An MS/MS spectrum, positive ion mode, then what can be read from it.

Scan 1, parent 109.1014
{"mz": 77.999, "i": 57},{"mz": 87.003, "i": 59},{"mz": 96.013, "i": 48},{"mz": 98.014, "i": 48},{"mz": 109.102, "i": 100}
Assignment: Ion formula C8H13+; adduct and structure open. This scan alone may not settle the call. Much of the strong signal is not assigned to this ion. It comes off at 2.1 min.

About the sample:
Source: Citrus medica
MS platform: maXis 4G
Preparation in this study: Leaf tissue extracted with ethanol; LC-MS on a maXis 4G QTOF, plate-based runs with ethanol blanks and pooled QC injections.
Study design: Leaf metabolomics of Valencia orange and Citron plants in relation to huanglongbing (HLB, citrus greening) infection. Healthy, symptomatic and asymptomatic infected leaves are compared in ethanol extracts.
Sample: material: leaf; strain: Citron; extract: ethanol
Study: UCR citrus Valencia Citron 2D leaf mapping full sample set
